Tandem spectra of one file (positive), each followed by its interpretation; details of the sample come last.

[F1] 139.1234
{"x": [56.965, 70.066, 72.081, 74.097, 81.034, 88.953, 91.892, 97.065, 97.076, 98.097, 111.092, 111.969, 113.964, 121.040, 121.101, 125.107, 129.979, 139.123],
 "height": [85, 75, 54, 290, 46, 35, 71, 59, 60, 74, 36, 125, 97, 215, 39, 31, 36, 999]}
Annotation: Tentative composition C8H15N2+. This spectrum alone may not be enough to confirm it. Eluted at 185 s.

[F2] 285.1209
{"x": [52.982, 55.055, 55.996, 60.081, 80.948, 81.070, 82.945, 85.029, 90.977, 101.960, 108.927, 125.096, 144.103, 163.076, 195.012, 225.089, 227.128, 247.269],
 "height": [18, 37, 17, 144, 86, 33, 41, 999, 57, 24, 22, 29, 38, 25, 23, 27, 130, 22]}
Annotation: Fragments with one fitting formula: 85.029 C4H5O2+, 60.081 C3H10N+. Commonly read as 85.029 (the acylcarnitine marker), though other structures fit. No confident formula. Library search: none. Eluted at 188 s.

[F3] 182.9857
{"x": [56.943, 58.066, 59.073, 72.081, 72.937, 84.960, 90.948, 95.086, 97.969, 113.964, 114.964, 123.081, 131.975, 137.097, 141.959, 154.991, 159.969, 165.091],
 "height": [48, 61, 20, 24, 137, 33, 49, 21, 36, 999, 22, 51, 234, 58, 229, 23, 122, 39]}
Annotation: Reads as inorganic or metal-containing ion. Eluted at 170 s.

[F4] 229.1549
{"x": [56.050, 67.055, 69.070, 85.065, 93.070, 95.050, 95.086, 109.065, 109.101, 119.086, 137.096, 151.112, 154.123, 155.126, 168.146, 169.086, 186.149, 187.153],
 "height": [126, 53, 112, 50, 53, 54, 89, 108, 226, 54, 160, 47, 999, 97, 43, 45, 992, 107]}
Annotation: Likely formula C11H20N2O3 ([M+H]+, ion C11H21N2O3+). Eluted at 187 s.
Chance of each structure for C11H20N2O3 [M+H]+: Desthiobiotin methyl ester, COC(=O)CCCCCC1NC(=O)NC1C, p=30%; other, p=70%
Peak formulas, by exact mass: 186.149 C10H20NO2+ (HNCO lost); 169.086 C9H13O3+ (C2H8N2 lost); 154.123 C9H16NO+ (C2H5NO2 lost); 151.112 C10H15O+ (CH6N2O2 lost); 137.096 C9H13O+ (C2H8N2O2 lost); 119.086 C9H11+; 109.101 C8H13+; 109.065 C7H9O+; 95.086 C7H11+; 95.050 C6H7O+; 93.070 C7H9+; 85.065 C5H9O+; 69.070 C5H9+; 67.055 C5H7+; 56.050 C3H6N+

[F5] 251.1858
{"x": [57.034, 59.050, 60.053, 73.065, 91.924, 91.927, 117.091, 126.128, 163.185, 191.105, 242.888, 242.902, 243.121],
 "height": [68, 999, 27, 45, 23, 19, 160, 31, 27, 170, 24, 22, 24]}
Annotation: [M+H]+ of C12H26O5; best candidate, uncertain: Tetrapropylene glycol, CC(O)COC(C)COC(C)COC(C)CO. Eluted at 166 s.
Chance of each structure for C12H26O5 [M+H]+: Tetrapropylene glycol, CC(O)COC(C)COC(C)COC(C)CO, p=51%; CC(O)COC(C)COCC(C)OCC(C)O, p=5%; 1-[2-[2-(2-hydroxypropoxy)propoxy]propoxy]propan-2-ol, CC(O)COCC(C)OCC(C)OCC(C)O, p=5%; CC(O)COCC(C)OC(C)COCC(C)O, p=5%; other, p=34%
Peak formulas, by exact mass: 117.091 C6H13O2+; 73.065 C4H9O+; 59.050 C3H7O+; 57.034 C3H5O+

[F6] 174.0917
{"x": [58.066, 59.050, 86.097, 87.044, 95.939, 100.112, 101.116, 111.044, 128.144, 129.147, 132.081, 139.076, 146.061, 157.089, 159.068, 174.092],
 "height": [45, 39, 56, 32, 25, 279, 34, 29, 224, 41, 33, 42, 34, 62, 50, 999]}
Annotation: Tentative composition C11H12NO+. A better scan would help confirm this. Eluted at 169 s.

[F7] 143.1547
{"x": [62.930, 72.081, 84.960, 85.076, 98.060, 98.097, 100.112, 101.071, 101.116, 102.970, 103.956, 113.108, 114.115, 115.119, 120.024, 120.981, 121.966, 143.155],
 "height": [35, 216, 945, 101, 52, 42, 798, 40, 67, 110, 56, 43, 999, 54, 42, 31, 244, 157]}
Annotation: Likely formula C8H18N2 ([M+H]+, ion C8H19N2+). Eluted at 200 s.
Peak formulas, by exact mass: 143.155 precursor; 113.108 C6H13N2+ (C2H6 lost); 100.112 C6H14N+ (C2H5N lost); 98.097 C6H12N+ (C2H7N lost); 85.076 C4H9N2+ (C4H10 lost); 72.081 C4H10N+ (C4H9N lost)

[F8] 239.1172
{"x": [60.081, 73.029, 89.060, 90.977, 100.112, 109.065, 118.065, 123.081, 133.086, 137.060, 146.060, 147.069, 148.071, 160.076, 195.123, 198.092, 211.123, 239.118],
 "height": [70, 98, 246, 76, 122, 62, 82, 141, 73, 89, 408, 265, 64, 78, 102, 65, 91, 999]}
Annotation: Neutral losses: CO to 211.123. Fragments with one fitting formula: 133.086 C6H13O3+, 123.081 C8H11O+, 118.065 C8H8N+, 109.065 C7H9O+, 100.112 C6H14N+, 89.060 C4H9O2+, 73.029 C3H5O2+, 60.081 C3H10N+. Commonly read as 133.086 (polyethylene glycol unit), 89.060 (polyethylene glycol unit), though other structures fit. No confident formula. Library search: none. Eluted at 195 s.

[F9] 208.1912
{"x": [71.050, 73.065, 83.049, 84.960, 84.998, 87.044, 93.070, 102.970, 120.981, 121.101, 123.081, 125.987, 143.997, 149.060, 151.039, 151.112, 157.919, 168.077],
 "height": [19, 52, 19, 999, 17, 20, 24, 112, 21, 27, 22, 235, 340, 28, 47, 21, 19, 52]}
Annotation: Tentative composition C10H26NO3+. This spectrum alone may not be enough to confirm it. Some main peaks are unassigned, so the spectrum may be mixed. Eluted at 171 s.

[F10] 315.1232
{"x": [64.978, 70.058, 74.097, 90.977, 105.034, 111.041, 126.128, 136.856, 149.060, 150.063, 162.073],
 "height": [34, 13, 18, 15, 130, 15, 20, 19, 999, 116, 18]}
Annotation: [M+H]+ of C18H18O5; best candidate, uncertain: Diethylene glycol dibenzoate, O=C(OCCOCCOC(=O)c1ccccc1)c1ccccc1. A better scan would help confirm this. Eluted at 179 s.
Chance of each structure for C18H18O5 [M+H]+: Diethylene glycol dibenzoate, O=C(OCCOCCOC(=O)c1ccccc1)c1ccccc1, p=69%; other, p=31%
Peak formulas, by exact mass: 149.060 C9H9O2+; 105.034 C7H5O+

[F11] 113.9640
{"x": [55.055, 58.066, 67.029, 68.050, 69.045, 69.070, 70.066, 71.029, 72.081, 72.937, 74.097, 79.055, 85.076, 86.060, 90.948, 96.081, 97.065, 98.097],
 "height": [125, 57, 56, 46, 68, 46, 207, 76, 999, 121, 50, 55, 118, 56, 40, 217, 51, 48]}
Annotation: No confident formula. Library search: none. Eluted at 183 s.

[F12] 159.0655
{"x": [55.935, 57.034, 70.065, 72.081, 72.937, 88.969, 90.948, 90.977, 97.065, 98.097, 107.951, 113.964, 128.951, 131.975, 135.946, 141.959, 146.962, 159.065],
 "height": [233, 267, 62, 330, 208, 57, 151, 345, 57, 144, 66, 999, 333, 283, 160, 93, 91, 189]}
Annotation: Ion formula C7H11O4+; adduct and structure open. A better scan would help confirm this. Some main peaks are unassigned, so the spectrum may be mixed. Eluted at 173 s.

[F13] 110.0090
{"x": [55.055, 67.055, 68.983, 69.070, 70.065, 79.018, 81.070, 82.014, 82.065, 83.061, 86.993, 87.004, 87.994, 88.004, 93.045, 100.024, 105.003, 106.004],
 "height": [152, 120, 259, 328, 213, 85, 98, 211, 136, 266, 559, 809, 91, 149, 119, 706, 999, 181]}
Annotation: Likely magnesium adduct ion: MgC3H4NO2+. Eluted at 177 s.

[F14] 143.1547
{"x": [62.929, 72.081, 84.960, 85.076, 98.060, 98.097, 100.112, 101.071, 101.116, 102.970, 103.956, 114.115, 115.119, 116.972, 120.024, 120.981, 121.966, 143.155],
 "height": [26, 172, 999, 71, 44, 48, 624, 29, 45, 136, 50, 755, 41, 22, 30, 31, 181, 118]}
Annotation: Likely formula C8H18N2 ([M+H]+, ion C8H19N2+). Eluted at 169 s.
Peak formulas, by exact mass: 143.155 precursor; 100.112 C6H14N+ (C2H5N lost); 98.097 C6H12N+ (C2H7N lost); 85.076 C4H9N2+ (C4H10 lost); 72.081 C4H10N+ (C4H9N lost)

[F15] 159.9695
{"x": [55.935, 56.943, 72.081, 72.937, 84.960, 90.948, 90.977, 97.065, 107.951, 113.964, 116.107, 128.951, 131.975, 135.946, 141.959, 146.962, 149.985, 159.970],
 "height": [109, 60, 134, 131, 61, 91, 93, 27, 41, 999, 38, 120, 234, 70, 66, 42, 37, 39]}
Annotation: Reads as inorganic or metal-containing ion. Eluted at 167 s.

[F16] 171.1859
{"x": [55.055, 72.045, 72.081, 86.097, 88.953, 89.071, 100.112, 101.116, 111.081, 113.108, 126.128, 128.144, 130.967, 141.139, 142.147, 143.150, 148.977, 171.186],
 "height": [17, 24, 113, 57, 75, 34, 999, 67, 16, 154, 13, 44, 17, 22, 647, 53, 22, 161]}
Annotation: Likely formula C10H22N2 ([M+H]+, ion C10H23N2+). Eluted at 194 s.
Chance of each structure for C10H22N2 [M+H]+: N,N,N',N'-tetraethylethene-1,2-diamine, CCN(C=CN(CC)CC)CC, p=17%; other, p=83%
Peak formulas, by exact mass: 171.186 precursor; 128.144 C8H18N+ (C2H5N lost); 113.108 C6H13N2+ (C4H10 lost); 100.112 C6H14N+ (C4H9N lost); 86.097 C5H12N+ (C5H11N lost); 72.081 C4H10N+ (C6H13N lost)

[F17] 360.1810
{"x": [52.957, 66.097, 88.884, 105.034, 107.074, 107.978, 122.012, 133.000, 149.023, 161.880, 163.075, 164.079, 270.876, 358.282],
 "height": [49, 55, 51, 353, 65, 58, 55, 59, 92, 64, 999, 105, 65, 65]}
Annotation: Likely Di(propylene glycol) dibenzoate, CC(COCC(C)OC(=O)c1ccccc1)OC(=O)c1ccccc1 or a close isomer (C20H22O5, [M+NH4]+). Likely class: Benzene and substituted derivatives. A better scan would help confirm this. Eluted at 177 s.
Chance of each structure for C20H22O5 [M+NH4]+: Di(propylene glycol) dibenzoate, CC(COCC(C)OC(=O)c1ccccc1)OC(=O)c1ccccc1, p=45%; 2-(2-benzoyloxypropoxy)propyl benzoate, CC(COC(=O)c1ccccc1)OCC(C)OC(=O)c1ccccc1, p=9%; 2-(1-benzoyloxypropan-2-yloxy)propyl benzoate, CC(COC(=O)c1ccccc1)OC(C)COC(=O)c1ccccc1, p=6%; 3-(2-benzoyloxypropoxy)propyl benzoate, CC(COCCCOC(=O)c1ccccc1)OC(=O)c1ccccc1, p=4%; 1-(1-benzoyloxypropoxy)propyl benzoate, CCC(OC(=O)c1ccccc1)OC(CC)OC(=O)c1ccccc1, p=3%; other, p=33%
Peak formulas, by exact mass: 163.075 C10H11O2+; 149.023 C8H5O3+; 105.034 C7H5O+

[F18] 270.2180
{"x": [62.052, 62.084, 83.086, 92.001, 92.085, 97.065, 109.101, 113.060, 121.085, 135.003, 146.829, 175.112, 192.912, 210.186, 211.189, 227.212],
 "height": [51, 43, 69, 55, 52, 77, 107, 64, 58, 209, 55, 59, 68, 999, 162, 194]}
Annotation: Tentative composition C14H28N3O2+. Eluted at 200 s.
Peak formulas, by exact mass: 227.212 C13H27N2O+ (HNCO lost); 210.186 C13H24NO+ (CH4N2O lost); 113.060 C6H9O2+; 109.101 C8H13+; 97.065 C6H9O+; 83.086 C6H11+

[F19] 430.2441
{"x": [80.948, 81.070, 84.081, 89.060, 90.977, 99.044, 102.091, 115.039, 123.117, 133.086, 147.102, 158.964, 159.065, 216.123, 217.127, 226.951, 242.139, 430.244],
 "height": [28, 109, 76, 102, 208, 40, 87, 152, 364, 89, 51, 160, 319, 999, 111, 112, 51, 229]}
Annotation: [M+H]+ of C21H35NO8; best candidate, uncertain: COC(=O)CCC(=O)OCCN1C(C)(C)CC(OC(=O)CCC(=O)OC)CC1(C)C. Eluted at 175 s.
Chance of each structure for C21H35NO8 [M+H]+: COC(=O)CCC(=O)OCCN1C(C)(C)CC(OC(=O)CCC(=O)OC)CC1(C)C, p=66%; other, p=34%
Peak formulas, by exact mass: 430.244 precursor; 242.139 C12H20NO4+; 216.123 C10H18NO4+; 159.065 C7H11O4+; 147.102 C7H15O3+; 133.086 C6H13O3+; 123.117 C9H15+; 115.039 C5H7O3+; 102.091 C5H12NO+; 99.044 C5H7O2+; 89.060 C4H9O2+; 84.081 C5H10N+; 81.070 C6H9+

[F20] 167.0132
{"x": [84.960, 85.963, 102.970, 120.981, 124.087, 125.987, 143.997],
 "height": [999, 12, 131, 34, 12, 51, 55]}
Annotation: Reads as inorganic or metal-containing ion. Eluted at 197 s.

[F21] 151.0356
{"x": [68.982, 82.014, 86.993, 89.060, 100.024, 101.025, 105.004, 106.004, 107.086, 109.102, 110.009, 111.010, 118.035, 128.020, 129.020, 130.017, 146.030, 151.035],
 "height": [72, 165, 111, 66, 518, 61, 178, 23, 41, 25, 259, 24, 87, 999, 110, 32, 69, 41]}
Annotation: Likely magnesium adduct ion: MgC5H7N2O2+. Eluted at 182 s.

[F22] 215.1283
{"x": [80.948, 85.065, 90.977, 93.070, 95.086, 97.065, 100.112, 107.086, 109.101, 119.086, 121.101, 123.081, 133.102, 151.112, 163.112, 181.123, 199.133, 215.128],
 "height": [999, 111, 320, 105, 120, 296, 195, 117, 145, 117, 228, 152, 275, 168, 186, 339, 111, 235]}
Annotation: Tentative composition C11H19O4+. Eluted at 199 s.

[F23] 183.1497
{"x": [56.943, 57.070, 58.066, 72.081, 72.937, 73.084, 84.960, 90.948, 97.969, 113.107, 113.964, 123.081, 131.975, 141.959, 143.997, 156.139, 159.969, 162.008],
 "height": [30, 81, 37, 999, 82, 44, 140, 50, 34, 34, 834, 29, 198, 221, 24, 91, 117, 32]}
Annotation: Likely formula C10H18N2O ([M+H]+, ion C10H19N2O+). Some main peaks are unassigned, so the spectrum may be mixed. Eluted at 201 s.

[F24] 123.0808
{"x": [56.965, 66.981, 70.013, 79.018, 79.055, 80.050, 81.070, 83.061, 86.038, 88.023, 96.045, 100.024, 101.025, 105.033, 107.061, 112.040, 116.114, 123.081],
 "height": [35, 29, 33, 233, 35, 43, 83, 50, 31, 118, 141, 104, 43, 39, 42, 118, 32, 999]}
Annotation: Likely formula C8H10O ([M+H]+, ion C8H11O+). Eluted at 182 s.

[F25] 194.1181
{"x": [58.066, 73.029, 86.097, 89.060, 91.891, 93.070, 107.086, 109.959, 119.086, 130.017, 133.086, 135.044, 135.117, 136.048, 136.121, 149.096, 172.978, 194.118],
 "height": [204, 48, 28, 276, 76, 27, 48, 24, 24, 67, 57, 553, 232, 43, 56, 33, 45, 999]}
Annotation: Tentative composition C11H16NO2+. Eluted at 186 s.
Chance of each structure: (3-carboxyphenyl)methyl-trimethylazanium, C[N+](C)(C)Cc1cccc(C(=O)O)c1 as [M]+, p=30%; (4-carboxyphenyl)methyl-trimethylazanium, C[N+](C)(C)Cc1ccc(C(=O)O)cc1 as [M]+, p=17%; 1,3-Benzodioxolylbutanamine, CCC(N)Cc1ccc2c(c1)OCO2 as [M+H]+, p=7%; other, p=46%
Peak formulas, by exact mass: 194.118 precursor; 149.096 C10H13O+ (CH3NO lost); 135.117 C10H15+ (CHNO2 lost); 135.044 C8H7O2+ (C3H9N lost); 119.086 C9H11+ (C2H5NO2 lost); 107.086 C8H11+ (C3H5NO2 lost); 93.070 C7H9+; 86.097 C5H12N+; 73.029 C3H5O2+; 58.066 C3H8N+

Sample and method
Organism: Homo sapiens
Instrument: Q Exactive
Run details: material: serum
Title: U19 T1000 Serum Untargeted Metabolomics
